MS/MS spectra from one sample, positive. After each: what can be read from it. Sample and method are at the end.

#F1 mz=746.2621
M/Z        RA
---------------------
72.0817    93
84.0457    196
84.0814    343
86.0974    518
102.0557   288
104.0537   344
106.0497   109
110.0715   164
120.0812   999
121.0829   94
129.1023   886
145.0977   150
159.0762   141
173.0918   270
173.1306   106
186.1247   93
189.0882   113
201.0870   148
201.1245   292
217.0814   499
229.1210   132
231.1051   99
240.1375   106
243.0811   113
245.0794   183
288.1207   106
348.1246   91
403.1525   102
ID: By mass alone: 173.1306 C13H17+, 106.0497 C3H8NO3+. It comes off at 269 s.

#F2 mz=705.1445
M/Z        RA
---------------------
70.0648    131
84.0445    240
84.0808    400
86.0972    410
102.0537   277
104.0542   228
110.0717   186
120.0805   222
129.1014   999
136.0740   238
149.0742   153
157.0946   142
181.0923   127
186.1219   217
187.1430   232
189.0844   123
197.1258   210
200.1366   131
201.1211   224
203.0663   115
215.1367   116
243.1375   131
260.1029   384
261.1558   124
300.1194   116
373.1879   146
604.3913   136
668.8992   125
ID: By mass alone: 102.0537 C4H8NO2+, 84.0808 C5H10N+, 84.0445 C4H6NO+, 70.0648 C4H8N+. Often a marker: 84.0808 (lysine or pipecolate immonium), 84.0445 (glutamate or glutamine fragment); isomers are possible. It comes off at 241 s.

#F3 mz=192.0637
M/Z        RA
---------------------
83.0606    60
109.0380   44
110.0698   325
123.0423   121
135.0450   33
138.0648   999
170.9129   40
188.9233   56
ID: By mass alone: 138.0648 C6H8N3O+, 110.0698 C5H8N3+, 83.0606 C4H7N2+. Often a marker: 110.0698 (histidine immonium); isomers are possible. It comes off at 33 s.

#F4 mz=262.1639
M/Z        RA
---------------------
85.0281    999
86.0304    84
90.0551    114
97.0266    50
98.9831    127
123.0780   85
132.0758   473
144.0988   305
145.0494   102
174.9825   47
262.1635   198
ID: By mass alone: 90.0551 C3H8NO2+, 85.0281 C4H5O2+. It comes off at 25 s.

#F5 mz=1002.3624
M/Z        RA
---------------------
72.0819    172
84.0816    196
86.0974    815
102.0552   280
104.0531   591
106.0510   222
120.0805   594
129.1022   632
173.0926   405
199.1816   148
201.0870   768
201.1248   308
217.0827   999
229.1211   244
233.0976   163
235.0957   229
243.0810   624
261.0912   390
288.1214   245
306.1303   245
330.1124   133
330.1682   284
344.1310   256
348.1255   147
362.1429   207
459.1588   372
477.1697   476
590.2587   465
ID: Unknown. It comes off at 268 s.

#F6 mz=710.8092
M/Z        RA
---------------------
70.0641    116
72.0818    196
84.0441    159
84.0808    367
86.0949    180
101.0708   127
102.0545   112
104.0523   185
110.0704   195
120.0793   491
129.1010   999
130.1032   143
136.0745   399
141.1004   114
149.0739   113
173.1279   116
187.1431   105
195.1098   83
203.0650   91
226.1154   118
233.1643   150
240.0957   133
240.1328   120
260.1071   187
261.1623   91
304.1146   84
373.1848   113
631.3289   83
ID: By mass alone: 110.0704 C5H8N3+, 102.0545 C4H8NO2+, 101.0708 C4H9N2O+, 84.0808 C5H10N+, 84.0441 C4H6NO+, 70.0641 C4H8N+. Often a marker: 110.0704 (histidine immonium), 84.0808 (lysine or pipecolate immonium), 84.0441 (glutamate or glutamine fragment); isomers are possible. It comes off at 242 s.

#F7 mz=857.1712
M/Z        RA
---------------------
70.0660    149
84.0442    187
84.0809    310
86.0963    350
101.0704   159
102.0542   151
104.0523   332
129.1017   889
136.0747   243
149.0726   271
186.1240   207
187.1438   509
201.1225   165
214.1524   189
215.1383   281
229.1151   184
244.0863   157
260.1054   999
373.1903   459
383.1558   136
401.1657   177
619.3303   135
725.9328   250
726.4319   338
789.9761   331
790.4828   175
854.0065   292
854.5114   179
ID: By mass alone: 102.0542 C4H8NO2+, 101.0704 C4H9N2O+, 86.0963 C5H12N+, 84.0809 C5H10N+, 84.0442 C4H6NO+. Often a marker: 86.0963 (leucine or isoleucine immonium), 84.0809 (lysine or pipecolate immonium), 84.0442 (glutamate or glutamine fragment); isomers are possible. It comes off at 238 s.

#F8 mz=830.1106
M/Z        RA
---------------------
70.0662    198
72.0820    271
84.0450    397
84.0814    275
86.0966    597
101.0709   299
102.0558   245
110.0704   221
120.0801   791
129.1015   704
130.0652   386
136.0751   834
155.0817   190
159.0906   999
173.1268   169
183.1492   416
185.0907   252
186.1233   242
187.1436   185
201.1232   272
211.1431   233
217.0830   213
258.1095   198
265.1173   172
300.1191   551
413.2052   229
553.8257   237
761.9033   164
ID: By mass alone: 110.0704 C5H8N3+, 101.0709 C4H9N2O+, 86.0966 C5H12N+. Often a marker: 110.0704 (histidine immonium), 86.0966 (leucine or isoleucine immonium); isomers are possible. It comes off at 256 s.

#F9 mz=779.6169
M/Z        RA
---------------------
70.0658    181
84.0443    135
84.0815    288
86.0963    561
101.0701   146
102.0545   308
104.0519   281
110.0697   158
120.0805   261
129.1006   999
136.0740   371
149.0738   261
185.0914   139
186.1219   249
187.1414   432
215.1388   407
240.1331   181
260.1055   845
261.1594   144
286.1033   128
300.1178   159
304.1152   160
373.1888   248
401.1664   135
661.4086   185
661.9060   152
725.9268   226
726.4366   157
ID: By mass alone: 102.0545 C4H8NO2+, 101.0701 C4H9N2O+, 86.0963 C5H12N+, 84.0443 C4H6NO+. Often a marker: 86.0963 (leucine or isoleucine immonium); isomers are possible. It comes off at 239 s.

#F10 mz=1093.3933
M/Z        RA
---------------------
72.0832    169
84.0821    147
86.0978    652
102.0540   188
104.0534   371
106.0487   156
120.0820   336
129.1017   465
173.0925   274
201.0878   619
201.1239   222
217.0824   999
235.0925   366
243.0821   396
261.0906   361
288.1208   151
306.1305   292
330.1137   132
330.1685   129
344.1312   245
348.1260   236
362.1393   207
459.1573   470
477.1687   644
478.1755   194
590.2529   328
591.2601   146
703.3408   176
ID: By mass alone: 106.0487 C3H8NO3+, 102.0540 C4H8NO2+. It comes off at 269 s.

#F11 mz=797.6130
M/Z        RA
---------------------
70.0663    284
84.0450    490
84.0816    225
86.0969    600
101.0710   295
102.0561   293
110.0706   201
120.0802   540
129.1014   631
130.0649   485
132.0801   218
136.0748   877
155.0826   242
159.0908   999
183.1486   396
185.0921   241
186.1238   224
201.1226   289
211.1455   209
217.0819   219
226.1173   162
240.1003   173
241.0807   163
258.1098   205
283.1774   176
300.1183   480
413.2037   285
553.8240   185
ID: By mass alone: 132.0801 C9H10N+, 130.0649 C9H8N+, 110.0706 C5H8N3+, 101.0710 C4H9N2O+. Often a marker: 130.0649 (indole methylene), 110.0706 (histidine immonium); isomers are possible. It comes off at 256 s.

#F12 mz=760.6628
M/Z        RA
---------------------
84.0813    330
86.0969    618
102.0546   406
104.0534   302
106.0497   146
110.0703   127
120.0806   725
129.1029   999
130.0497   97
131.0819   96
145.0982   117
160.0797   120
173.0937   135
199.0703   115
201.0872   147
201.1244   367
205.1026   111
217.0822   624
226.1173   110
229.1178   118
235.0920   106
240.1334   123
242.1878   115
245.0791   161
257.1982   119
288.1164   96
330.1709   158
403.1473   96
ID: By mass alone: 130.0497 C5H8NO3+, 110.0703 C5H8N3+, 106.0497 C3H8NO3+, 102.0546 C4H8NO2+. It comes off at 265 s.

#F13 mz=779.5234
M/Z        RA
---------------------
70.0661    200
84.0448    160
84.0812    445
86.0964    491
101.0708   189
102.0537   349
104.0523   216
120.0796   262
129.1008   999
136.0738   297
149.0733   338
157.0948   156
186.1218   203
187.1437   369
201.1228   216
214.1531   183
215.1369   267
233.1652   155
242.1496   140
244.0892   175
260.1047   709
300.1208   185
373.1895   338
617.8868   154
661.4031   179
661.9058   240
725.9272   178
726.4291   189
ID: By mass alone: 102.0537 C4H8NO2+, 101.0708 C4H9N2O+, 86.0964 C5H12N+. Often a marker: 86.0964 (leucine or isoleucine immonium); isomers are possible. It comes off at 240 s.

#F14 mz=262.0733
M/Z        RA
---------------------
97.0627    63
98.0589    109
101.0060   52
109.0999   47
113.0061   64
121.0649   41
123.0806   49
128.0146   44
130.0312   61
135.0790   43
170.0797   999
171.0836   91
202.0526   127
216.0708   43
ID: Losses from the precursor: C2H4O2 to 202.0526. Ranked ion formulas (unconfirmed): C10H16NO5S+, score 0.30. It comes off at 207 s.

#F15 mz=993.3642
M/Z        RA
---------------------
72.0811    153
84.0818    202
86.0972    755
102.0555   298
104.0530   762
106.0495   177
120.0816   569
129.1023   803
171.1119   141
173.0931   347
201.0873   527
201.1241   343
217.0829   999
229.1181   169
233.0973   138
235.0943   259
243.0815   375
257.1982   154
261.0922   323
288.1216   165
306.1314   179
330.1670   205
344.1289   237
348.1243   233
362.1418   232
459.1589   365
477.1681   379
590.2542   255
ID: By mass alone: 106.0495 C3H8NO3+, 72.0811 C4H10N+. It comes off at 267 s.

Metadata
Source: Rattus sp.
Mass spectrometer: maXis
Preparation in this study: C18 reversed-phase UHPLC with Bruker maXis Impact, positive polarity LC-MS/MS.
Extract: dilution 1X
Material: pelvic floor muscle
Project: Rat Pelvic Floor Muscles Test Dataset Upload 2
Tags: rat, pelvic floor muscles, pregnancy
Accession: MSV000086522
